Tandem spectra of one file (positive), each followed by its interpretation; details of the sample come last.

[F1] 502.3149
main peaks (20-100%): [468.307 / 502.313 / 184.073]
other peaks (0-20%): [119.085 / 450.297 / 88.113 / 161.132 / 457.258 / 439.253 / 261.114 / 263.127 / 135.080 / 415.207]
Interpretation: By mass alone: 88.113 C5H14N+. Formula candidates: C22H49NO9P+ (score 0.34, explains 91%). Retention 1.1 min.

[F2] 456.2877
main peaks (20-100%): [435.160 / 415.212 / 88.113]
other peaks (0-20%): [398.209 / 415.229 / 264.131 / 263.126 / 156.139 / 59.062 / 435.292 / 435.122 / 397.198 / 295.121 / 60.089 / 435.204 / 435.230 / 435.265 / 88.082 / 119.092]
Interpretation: By mass alone: 156.139 C9H18NO+, 88.113 C5H14N+, 59.062 C2H7N2+. Retention 1.0 min.

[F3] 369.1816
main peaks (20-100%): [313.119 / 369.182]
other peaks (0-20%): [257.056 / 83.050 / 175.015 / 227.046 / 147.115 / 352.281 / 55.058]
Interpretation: Ion formula probably C21H25N2O4+. Retention 0.8 min.
Fragment ions: m/z 369.182 C21H25N2O4+ precursor | m/z 313.119 C17H17N2O4+ (C4H8 lost) | m/z 257.056 C13H9N2O4+ (C8H16 lost) | m/z 83.050 C5H7O+

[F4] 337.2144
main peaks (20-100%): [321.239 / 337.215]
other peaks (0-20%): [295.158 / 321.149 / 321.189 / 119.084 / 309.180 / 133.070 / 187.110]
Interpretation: Ion formula probably C18H34KO3+. This ion alone may not settle the call. Some main peaks are unassigned, so the spectrum may be mixed. Retention 1.0 min.

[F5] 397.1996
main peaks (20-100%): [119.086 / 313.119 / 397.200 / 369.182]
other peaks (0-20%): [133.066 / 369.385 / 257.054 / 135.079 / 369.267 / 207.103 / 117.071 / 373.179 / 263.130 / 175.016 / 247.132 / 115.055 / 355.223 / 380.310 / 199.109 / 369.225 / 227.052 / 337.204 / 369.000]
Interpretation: Ion formula probably C24H29O5+. A better scan would help confirm this. Retention 0.8 min.

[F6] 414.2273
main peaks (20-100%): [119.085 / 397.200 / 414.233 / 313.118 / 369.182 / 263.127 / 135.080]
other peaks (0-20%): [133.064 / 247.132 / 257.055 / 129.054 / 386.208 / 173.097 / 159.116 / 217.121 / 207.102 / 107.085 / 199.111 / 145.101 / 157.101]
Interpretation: Neutral losses: NH3 to 397.200. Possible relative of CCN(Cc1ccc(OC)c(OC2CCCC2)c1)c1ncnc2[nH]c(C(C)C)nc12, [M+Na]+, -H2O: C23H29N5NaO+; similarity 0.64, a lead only. Retention 0.9 min.

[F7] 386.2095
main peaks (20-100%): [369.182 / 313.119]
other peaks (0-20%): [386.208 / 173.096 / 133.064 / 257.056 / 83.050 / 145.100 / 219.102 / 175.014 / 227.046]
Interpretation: Ion formula probably C19H33NO5P+. Retention 0.9 min.
Fragment ions: m/z 386.208 C19H33NO5P+ precursor | m/z 369.182 C19H30O5P+ (NH3 lost) | m/z 313.119 C15H22O5P+ (C4H11N lost) | m/z 257.056 C11H14O5P+ (C8H19N lost) | m/z 173.096 C12H13O+ | m/z 145.100 C11H13+ | m/z 133.064 C9H9O+ | m/z 83.050 C5H7O+

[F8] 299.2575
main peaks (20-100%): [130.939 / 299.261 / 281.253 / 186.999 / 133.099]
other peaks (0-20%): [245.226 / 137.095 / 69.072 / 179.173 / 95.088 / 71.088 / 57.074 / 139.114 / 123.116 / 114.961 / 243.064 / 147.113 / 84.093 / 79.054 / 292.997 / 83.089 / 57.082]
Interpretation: Ion C18H35O3+, likely [M+H]+ of C18H34O3; structure open. Some main peaks are unassigned, so the spectrum may be mixed. Retention 1.1 min.

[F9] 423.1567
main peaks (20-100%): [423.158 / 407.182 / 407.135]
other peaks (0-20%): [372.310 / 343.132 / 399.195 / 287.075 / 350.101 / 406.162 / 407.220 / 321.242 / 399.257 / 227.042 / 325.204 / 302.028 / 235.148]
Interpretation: Ion formula probably C23H28KO5+. This ion alone may not settle the call. Some main peaks are unassigned, so the spectrum may be mixed. Retention 1.0 min.

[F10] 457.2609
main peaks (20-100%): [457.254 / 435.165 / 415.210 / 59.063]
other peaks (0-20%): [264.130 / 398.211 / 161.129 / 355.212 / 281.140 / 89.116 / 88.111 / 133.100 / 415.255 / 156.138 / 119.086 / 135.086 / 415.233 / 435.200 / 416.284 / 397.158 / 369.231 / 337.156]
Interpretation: By mass alone: 119.086 C9H11+, 88.111 C5H14N+. Retention 1.1 min.

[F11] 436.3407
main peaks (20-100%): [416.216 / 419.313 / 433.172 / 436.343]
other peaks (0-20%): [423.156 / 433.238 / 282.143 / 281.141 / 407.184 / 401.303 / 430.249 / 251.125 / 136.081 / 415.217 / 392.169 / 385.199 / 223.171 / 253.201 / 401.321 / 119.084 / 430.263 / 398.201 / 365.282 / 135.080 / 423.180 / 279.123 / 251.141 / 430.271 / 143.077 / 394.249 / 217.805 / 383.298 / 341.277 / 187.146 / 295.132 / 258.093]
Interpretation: Composition C26H46NO4+; not identified further. A better scan would help confirm this. Some main peaks are unassigned, so the spectrum may be mixed. Retention 1.0 min.

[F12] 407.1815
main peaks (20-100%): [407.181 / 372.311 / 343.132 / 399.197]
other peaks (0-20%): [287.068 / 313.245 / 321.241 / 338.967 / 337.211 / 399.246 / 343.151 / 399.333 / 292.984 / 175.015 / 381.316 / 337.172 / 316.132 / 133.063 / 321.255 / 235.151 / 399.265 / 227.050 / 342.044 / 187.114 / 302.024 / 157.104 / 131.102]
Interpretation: Ion formula probably C23H28NaO5+. This ion alone may not settle the call. Retention 1.0 min.

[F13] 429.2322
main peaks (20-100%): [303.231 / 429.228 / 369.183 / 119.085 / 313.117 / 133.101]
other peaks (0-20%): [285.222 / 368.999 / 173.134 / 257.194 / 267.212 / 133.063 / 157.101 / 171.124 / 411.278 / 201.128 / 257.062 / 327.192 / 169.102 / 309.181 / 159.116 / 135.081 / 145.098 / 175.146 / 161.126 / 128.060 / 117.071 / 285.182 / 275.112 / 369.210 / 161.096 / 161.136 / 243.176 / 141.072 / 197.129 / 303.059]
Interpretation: Ion formula probably C25H33O6+. A better scan would help confirm this. Retention 0.8 min.

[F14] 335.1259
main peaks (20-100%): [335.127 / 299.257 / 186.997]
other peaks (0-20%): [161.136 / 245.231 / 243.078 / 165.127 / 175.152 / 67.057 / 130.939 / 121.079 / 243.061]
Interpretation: Composition C19H20NaO4+; not identified further. This ion alone may not settle the call. Retention 1.1 min.

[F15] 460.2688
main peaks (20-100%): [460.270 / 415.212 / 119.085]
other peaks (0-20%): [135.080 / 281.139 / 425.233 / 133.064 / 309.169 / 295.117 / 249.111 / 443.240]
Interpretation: Ion formula probably C26H38NO6+. Retention 1.0 min.
Fragment ions: m/z 460.270 C26H38NO6+ precursor | m/z 425.233 C26H33O5+ (H2O + NH3 lost) | m/z 415.212 C24H31O6+ (C2H7N lost) | m/z 309.169 C17H25O5+ (C9H13NO lost) | m/z 281.139 C15H21O5+ (C11H17NO lost) | m/z 135.080 C9H11O+ | m/z 133.064 C9H9O+ | m/z 119.085 C9H11+

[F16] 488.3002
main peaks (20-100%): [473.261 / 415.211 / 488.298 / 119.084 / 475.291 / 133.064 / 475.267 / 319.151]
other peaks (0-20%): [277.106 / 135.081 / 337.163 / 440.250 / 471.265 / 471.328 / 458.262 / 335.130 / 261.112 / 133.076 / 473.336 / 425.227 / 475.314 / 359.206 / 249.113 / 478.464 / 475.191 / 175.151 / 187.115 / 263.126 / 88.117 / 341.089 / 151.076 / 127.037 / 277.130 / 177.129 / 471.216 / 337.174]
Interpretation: Ion formula probably C28H42NO6+. A better scan would help confirm this. Retention 1.1 min.
Fragment ions: m/z 488.298 C28H42NO6+ precursor | m/z 415.211 C24H31O6+ (C4H11N lost) | m/z 337.163 C18H25O6+ (C10H17N lost) | m/z 277.106 C15H17O5+ | m/z 263.126 C15H19O4+ | m/z 261.112 C15H17O4+ | m/z 249.113 C14H17O4+ | m/z 135.081 C9H11O+ | m/z 133.064 C9H9O+ | m/z 119.084 C9H11+

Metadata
Organism or sample type: Mus musculus
Preparation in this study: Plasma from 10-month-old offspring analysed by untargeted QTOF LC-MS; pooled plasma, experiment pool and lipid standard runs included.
Time: 10 months
Material: plasma
Treatment: maternal Western diet plus BPA
Project: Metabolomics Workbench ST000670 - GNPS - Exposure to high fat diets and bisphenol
